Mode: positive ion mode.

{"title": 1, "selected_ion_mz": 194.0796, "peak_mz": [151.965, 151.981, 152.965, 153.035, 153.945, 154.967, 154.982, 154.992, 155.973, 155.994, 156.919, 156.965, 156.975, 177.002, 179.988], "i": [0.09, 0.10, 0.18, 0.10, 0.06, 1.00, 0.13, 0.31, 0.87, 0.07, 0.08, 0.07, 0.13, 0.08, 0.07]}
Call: Likely inorganic or metal-containing ion. A better scan would help confirm this. Estimated probability 0.78. Observed at 2.6 min.

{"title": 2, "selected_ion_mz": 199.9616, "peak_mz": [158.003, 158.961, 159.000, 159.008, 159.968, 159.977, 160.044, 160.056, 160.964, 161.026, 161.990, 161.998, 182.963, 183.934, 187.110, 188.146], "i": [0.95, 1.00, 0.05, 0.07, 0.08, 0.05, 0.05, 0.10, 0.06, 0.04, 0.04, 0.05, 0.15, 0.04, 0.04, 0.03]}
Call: Likely inorganic or metal-containing ion. Estimated probability 0.80. Observed at 2.6 min.

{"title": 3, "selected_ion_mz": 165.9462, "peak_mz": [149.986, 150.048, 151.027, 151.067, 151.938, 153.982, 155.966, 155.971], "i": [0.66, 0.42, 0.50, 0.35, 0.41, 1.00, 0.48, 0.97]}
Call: Likely inorganic or metal-containing ion. Estimated probability 0.65. Observed at 2.6 min.

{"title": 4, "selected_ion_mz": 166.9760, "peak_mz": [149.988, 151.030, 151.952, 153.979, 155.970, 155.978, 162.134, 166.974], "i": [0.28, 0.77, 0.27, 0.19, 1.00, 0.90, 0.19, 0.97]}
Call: Likely inorganic or metal-containing ion. Estimated probability 0.80. Observed at 2.6 min.

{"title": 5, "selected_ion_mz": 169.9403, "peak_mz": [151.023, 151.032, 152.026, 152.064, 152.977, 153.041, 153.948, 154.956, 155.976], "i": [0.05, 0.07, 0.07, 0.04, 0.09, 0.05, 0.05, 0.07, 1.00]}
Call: Likely inorganic or metal-containing ion. Estimated probability 0.80. Observed at 2.6 min.

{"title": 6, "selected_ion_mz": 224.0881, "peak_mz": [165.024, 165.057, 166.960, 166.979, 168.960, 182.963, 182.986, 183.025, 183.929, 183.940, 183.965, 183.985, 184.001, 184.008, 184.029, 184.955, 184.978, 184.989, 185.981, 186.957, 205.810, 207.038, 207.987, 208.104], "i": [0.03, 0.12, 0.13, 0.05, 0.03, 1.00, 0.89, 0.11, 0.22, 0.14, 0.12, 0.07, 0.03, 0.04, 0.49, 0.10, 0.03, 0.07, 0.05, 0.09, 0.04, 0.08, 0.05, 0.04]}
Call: Likely inorganic or metal-containing ion. Estimated probability 0.80. Observed at 2.6 min.

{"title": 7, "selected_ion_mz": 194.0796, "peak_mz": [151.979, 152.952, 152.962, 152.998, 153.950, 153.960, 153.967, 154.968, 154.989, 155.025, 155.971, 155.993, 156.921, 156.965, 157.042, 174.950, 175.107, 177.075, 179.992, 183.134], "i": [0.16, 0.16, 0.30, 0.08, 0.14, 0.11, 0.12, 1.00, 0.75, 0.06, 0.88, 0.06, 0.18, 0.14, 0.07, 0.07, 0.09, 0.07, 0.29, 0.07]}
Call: Likely inorganic or metal-containing ion. A better scan would help confirm this. Estimated probability 0.71. Observed at 2.6 min.

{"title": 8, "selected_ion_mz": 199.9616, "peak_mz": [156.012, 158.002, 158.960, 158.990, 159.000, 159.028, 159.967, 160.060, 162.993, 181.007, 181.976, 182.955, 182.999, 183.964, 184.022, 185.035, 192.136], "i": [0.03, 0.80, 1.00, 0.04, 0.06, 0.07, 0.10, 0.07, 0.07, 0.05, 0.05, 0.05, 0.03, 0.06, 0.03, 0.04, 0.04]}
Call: Likely inorganic or metal-containing ion. Estimated probability 0.80. Observed at 2.6 min.

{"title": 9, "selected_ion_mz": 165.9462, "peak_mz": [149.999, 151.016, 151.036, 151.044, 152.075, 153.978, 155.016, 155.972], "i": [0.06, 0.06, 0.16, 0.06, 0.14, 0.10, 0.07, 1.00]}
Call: Likely inorganic or metal-containing ion. A better scan would help confirm this. Estimated probability 0.63. Observed at 2.6 min.

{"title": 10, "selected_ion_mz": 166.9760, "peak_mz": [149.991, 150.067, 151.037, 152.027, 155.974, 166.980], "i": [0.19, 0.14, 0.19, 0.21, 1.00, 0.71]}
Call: Likely inorganic or metal-containing ion. A better scan would help confirm this. Estimated probability 0.77. Observed at 2.6 min.

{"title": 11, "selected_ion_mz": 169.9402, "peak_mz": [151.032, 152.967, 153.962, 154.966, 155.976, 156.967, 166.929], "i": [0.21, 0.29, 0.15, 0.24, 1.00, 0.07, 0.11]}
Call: Likely inorganic or metal-containing ion. Estimated probability 0.80. Observed at 2.6 min.

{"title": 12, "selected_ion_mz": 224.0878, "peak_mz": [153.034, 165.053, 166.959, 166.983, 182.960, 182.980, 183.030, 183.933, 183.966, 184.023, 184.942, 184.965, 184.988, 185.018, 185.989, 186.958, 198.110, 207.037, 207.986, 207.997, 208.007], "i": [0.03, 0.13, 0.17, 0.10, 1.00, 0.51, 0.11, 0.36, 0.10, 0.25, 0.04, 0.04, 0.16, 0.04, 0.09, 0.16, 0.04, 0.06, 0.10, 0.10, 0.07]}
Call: Likely inorganic or metal-containing ion. A better scan would help confirm this. Estimated probability 0.78. Observed at 2.6 min.

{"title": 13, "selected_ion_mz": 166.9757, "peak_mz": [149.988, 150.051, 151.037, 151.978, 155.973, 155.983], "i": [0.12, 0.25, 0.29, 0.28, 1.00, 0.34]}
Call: Likely inorganic or metal-containing ion. A better scan would help confirm this. Estimated probability 0.77. Observed at 2.7 min.

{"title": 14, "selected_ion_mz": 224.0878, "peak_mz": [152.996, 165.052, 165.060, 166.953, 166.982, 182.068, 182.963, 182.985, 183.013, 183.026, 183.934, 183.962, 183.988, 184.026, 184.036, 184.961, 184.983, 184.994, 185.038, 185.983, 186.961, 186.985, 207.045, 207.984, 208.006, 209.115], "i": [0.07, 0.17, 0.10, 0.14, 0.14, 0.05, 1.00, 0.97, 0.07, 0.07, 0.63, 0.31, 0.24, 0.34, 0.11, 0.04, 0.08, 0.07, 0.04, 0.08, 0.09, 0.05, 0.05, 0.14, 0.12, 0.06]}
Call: Likely inorganic or metal-containing ion. Estimated probability 0.80. Observed at 2.7 min.

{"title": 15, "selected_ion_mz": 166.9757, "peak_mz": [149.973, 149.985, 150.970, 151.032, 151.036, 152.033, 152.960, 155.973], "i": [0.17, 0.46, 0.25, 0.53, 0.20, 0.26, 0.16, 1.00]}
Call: Likely inorganic or metal-containing ion. Estimated probability 0.80. Observed at 2.7 min.

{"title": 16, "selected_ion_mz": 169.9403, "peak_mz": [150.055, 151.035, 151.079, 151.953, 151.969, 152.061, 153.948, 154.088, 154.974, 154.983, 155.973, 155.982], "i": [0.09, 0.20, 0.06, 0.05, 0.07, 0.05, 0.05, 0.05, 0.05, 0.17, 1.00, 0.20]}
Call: Likely inorganic or metal-containing ion. Estimated probability 0.80. Observed at 2.7 min.

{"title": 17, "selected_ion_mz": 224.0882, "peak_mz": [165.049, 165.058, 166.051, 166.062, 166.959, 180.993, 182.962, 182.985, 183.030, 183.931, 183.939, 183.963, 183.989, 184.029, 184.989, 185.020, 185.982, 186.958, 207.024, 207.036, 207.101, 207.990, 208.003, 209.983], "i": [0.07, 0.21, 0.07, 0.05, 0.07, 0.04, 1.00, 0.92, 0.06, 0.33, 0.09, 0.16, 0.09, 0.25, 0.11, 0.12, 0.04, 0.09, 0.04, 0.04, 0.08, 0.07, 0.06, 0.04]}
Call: Likely inorganic or metal-containing ion. Estimated probability 0.80. Observed at 2.7 min.

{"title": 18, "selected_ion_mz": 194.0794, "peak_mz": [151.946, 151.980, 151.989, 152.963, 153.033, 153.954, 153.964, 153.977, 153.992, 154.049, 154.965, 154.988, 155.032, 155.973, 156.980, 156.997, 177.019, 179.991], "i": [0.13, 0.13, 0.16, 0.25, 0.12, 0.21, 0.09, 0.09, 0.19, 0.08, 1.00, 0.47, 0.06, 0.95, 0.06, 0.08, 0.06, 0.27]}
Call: Likely inorganic or metal-containing ion. A better scan would help confirm this. Estimated probability 0.78. Observed at 2.7 min.

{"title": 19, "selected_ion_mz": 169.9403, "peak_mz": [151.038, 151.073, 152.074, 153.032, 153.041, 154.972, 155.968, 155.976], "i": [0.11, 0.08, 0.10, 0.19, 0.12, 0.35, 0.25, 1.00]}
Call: Likely inorganic or metal-containing ion. A better scan would help confirm this. Estimated probability 0.77. Observed at 2.7 min.

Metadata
Sample metadata: method: UPLC-QTOF DDA MS/MS, 1 uL injection; run type: blank
Data set: Zostera 171106 CDWpeak 150-1200mz
